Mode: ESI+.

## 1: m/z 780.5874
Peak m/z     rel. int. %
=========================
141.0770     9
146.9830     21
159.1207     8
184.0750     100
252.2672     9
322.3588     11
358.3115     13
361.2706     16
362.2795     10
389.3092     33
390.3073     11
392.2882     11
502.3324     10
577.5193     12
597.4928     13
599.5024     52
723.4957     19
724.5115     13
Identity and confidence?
Ion formula probably C45H83NO7P+. Confidence 0.75. tR 694 s.
Peak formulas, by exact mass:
- 146.9830 C4H4O4P+
- 252.2672 C17H34N+
- 358.3115 C24H40NO+
- 361.2706 C23H37O3+
- 362.2795 C19H41NO3P+
- 392.2882 C20H43NO4P+
- 577.5193 C37H69O4+
- 599.5024 C39H67O4+ (C6H16NO3P lost)

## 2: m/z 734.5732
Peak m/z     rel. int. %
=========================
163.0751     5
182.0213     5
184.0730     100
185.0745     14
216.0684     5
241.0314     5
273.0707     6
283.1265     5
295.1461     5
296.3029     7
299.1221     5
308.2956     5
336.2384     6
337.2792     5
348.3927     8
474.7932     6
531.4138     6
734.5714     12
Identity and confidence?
Ion formula probably C40H81NO8P+. Confidence 0.69. tR 694 s.
Peak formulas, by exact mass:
- 163.0751 C10H11O2+
- 182.0213 C4H9NO5P+
- 299.1221 C11H24O7P+
- 308.2956 C20H38NO+
- 531.4138 C30H60O5P+
- 734.5714 C40H81NO8P+ (precursor)

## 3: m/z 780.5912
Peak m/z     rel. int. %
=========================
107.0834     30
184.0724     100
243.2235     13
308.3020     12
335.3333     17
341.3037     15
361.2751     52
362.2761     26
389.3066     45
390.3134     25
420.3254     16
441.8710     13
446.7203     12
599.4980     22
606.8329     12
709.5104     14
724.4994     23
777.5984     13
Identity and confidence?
Ion formula probably C45H83NO7P+. tR 699 s.
Peak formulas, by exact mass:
- 341.3037 C21H41O3+
- 709.5104 C41H74O7P+ (C4H9N lost)

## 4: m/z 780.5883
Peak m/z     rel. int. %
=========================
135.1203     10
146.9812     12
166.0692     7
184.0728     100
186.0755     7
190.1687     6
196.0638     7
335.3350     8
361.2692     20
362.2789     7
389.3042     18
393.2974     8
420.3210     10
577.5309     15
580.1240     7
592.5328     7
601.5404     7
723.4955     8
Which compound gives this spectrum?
Ion C45H83NO7P+, likely [M+H]+ of C45H82NO7P; structure open. Confidence 0.75. tR 700 s.
Peak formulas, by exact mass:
- 362.2789 C19H41NO3P+
- 389.3042 C25H41O3+
- 393.2974 C24H41O4+
- 420.3210 C22H47NO4P+

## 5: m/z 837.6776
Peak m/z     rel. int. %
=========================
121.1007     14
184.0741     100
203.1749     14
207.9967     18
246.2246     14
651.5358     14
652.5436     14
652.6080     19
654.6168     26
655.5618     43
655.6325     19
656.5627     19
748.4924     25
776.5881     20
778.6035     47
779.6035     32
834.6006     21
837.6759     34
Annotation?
Mass differences fit C3H9N to 778.6035. Fragments with one fitting formula: 121.1007 C9H13+. No formula scored well. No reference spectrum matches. tR 707 s.

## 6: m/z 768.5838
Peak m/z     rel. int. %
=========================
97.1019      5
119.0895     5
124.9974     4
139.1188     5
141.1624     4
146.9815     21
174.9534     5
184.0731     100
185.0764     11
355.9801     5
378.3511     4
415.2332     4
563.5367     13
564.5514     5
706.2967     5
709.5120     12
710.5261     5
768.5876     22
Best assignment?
Likely the lipid PC O-36:4 (C44H82NO7P, [M+H]+). Confidence 0.75. tR 710 s.
Peak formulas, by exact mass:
- 97.1019 C7H13+
- 141.1624 C10H21+
- 563.5367 C37H71O3+
- 564.5514 C40H70N+
- 709.5120 C41H74O7P+ (C3H9N lost)
- 768.5876 C44H83NO7P+ (precursor)

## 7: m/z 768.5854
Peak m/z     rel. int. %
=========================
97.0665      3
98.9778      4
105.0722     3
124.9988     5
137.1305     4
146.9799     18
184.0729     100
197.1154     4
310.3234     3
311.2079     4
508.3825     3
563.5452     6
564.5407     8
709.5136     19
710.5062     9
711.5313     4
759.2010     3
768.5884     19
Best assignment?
A weak lead: PC O-36:4, C44H82NO7P, [M+H]+. A better scan would help confirm this. Confidence 0.70. tR 712 s.
Peak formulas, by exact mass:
- 124.9988 C2H6O4P+
- 709.5136 C41H74O7P+ (C3H9N lost)
- 710.5062 C40H73NO7P+ (C4H10 lost)
- 768.5884 C44H83NO7P+ (precursor)

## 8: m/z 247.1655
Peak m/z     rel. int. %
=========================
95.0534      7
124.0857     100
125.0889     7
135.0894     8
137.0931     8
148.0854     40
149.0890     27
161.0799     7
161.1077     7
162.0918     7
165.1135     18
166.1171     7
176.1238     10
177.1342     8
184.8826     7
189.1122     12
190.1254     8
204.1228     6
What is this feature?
Ion formula probably C12H19N6+. A better scan would help confirm this. Confidence 0.85. tR 725 s.
Peak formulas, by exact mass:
- 124.0857 C6H10N3+ (C6H9N3 lost)
- 148.0854 C8H10N3+ (C4H9N3 lost)
- 161.1077 C10H13N2+ (C2H6N4 lost)
- 165.1135 C8H13N4+ (C4H6N2 lost)
- 189.1122 C10H13N4+ (C2H6N2 lost)
- 204.1228 C10H14N5+ (C2H5N lost)

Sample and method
Species: Homo sapiens
Instrument: maXis
Study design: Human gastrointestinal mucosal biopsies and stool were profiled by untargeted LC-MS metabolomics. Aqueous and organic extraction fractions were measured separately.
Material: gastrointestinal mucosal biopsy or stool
Method: organic extract, maXis
Project: Human dataset
